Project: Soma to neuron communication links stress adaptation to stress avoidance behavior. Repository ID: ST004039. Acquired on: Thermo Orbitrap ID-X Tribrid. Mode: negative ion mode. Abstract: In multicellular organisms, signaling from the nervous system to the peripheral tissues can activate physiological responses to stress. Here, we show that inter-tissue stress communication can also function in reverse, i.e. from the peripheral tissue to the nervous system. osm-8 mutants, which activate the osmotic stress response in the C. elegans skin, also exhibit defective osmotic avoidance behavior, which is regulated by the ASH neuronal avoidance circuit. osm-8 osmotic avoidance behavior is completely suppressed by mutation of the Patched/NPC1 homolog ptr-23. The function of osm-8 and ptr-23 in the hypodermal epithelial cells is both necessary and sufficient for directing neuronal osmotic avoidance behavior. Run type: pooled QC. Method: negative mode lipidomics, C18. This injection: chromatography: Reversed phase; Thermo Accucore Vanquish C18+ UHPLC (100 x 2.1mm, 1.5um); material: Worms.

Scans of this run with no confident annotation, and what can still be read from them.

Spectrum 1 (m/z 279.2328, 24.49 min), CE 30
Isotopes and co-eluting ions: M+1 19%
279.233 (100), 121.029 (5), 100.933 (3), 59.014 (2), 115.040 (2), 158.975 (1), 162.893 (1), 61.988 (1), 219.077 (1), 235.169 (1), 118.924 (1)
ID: Ion formula C18H31O2-; adduct and structure open.

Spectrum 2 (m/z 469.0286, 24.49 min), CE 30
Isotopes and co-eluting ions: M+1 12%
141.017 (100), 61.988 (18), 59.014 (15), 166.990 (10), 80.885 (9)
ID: Likely salt cluster ion: C12H18O12Na5-. (p = 0.92)

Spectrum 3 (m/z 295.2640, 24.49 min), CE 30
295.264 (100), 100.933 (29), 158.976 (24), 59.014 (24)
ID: Best ion formula, uncertain: C19H35O2-. A better scan would help confirm this. The spectrum may be mixed.

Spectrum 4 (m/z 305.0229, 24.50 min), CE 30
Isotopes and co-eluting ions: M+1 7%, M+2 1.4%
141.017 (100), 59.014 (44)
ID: Likely salt cluster ion: C8H12O8Na3-. (p = 0.97)

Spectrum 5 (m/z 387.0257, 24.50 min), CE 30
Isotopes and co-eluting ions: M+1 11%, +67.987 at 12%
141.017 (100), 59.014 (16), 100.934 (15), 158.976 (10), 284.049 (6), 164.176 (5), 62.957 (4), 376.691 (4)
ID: Likely salt cluster ion: C10H15O10Na4-. (p = 0.86)

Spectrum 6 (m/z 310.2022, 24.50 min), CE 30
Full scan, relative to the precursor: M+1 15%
98.025 (100, C4H4NO2-), 61.988 (42), 292.194 (39), 280.231 (39)
ID: Best ion formula, uncertain: C17H28NO4-. (p = 0.64)

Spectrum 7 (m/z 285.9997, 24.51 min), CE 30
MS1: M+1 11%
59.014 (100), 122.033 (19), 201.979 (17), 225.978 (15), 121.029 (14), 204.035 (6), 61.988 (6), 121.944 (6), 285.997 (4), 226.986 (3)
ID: Losses from the precursor: C2H4O2 to 225.978. Tentative formulas, best first: C7H10Cl2N3O5- 0.31; C6H10ClN3O6P- 0.22. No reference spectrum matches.

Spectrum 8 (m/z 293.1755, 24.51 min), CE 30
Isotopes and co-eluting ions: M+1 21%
193.159 (100, C13H21O-), 293.175 (85, C17H25O4- (precursor)), 249.187 (64), 184.990 (23)
ID: Likely formula C17H26O4 ([M-H]-, ion C17H25O4-). (p = 0.83)

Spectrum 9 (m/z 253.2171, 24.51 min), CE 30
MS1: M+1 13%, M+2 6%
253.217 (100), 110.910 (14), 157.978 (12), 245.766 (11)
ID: Ion formula C16H29O2-; adduct and structure open. A better scan would help confirm this.

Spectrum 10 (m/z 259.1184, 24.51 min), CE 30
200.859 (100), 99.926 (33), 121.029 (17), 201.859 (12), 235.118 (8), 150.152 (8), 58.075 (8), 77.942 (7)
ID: Reads as inorganic or metal-containing ion. (p = 0.80) The spectrum may be mixed.

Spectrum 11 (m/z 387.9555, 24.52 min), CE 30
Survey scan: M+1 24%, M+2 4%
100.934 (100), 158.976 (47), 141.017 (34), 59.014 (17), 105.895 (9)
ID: Reads as inorganic or metal-containing ion. (p = 0.80)

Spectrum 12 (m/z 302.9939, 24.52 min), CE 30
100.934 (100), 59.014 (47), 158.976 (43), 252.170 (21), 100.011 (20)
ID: Reads as inorganic or metal-containing ion. (p = 0.80) The spectrum may be mixed.

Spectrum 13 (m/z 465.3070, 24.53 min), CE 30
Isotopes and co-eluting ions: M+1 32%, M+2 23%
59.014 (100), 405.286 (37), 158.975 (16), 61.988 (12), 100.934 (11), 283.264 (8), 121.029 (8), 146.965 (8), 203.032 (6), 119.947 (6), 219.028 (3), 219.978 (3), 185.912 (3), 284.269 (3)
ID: Losses from the precursor: C2H4O2 to 405.286. Formula: undetermined. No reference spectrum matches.

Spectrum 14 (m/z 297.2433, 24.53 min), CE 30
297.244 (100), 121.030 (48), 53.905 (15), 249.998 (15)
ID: Ion formula C18H33O3-; adduct and structure open. A better scan would help confirm this. The spectrum may be mixed.

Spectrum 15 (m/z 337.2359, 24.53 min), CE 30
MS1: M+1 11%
255.232 (100, C16H31O2-), 145.123 (15, C8H17O2-), 59.014 (14, C2H3O2-), 100.933 (13), 280.884 (12)
ID: Best ion formula, uncertain: C18H34NaO4-. This ion alone may not settle the call. (p = 0.81)

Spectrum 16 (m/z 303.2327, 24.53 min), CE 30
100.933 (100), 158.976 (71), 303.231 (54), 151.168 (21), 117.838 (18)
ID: Best ion formula, uncertain: C20H31O2-. A better scan would help confirm this. Much of the strong signal is not assigned to this ion. The spectrum may be mixed.

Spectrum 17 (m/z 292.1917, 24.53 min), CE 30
59.014 (100, C2H3O2-), 248.202 (52, C16H26NO-), 61.988 (46), 193.160 (35, C13H21O-), 94.907 (21), 212.017 (20)
ID: Best ion formula, uncertain: C17H26NO3-. This ion alone may not settle the call. (p = 0.69) The spectrum may be mixed.

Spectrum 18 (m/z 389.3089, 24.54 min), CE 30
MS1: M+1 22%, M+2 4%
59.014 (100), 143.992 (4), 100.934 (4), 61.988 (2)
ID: Tentative formulas, best first: C22H45O3S- 0.43. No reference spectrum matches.

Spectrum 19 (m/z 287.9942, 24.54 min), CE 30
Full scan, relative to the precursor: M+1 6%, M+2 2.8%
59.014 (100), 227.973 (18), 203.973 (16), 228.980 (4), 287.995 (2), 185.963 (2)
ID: Losses from the precursor: C2H4O2 to 227.973. Tentative formulas, best first: C8H8N3O5P2- 0.58. If right, neutral C8H9N3O5P2, [M-H]-. Under C8H8N3O5P2-: assigned ions: 227.973 C6H4N3O3P2-, 203.973 C4H4N3O3P2-, 59.014 C2H3O2-. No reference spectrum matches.

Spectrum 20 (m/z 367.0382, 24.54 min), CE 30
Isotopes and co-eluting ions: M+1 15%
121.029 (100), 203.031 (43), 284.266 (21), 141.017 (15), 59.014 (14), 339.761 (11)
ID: Formula: undetermined. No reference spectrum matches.

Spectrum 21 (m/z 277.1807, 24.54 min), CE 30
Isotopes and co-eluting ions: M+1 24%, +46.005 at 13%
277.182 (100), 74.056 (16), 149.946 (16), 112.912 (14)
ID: Best ion formula, uncertain: C17H25O3-. A better scan would help confirm this.

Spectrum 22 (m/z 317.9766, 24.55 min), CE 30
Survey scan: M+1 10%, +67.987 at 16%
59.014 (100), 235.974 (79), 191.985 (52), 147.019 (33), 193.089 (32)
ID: Likely salt cluster ion: C6H11NO8PNaK-. A better scan would help confirm this. (p = 0.93)

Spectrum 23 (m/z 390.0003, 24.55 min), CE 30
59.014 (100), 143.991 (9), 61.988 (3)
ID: Likely salt cluster ion: C8H12NO11Na4-. (p = 0.97) The spectrum may be mixed.

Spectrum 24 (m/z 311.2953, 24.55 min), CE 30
223.206 (100, C15H27O-), 311.294 (94, C20H39O2- (precursor)), 167.065 (35)
ID: Ion formula C20H39O2-; adduct and structure open. A better scan would help confirm this. (p = 0.97) The spectrum may be mixed.

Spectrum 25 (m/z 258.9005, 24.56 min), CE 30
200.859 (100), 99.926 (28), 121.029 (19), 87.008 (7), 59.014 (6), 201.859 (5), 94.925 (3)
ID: Reads as inorganic or metal-containing ion. (p = 0.80)

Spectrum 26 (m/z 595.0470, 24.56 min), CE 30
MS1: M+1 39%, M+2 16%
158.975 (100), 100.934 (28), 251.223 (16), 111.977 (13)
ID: Reads as inorganic or metal-containing ion. (p = 0.65)

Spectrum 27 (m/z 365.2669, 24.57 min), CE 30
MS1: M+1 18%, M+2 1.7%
283.264 (100, C18H35O2-), 365.268 (12, C20H38NaO4- (precursor)), 119.947 (11), 59.014 (9, C2H3O2-), 283.301 (7), 118.970 (6), 324.373 (5), 137.999 (4), 175.192 (4), 251.068 (4)
ID: Best ion formula, uncertain: C20H38NaO4-. This ion alone may not settle the call. (p = 0.71)

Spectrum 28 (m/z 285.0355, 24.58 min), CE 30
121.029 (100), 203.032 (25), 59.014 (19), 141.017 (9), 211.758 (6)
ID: Formula: undetermined. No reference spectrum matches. The spectrum may be mixed.

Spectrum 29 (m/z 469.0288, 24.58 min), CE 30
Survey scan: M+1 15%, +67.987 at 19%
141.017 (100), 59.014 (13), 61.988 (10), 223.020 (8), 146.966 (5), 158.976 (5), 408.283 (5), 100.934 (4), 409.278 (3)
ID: Likely salt cluster ion: C12H18O12Na5-. (p = 0.92)
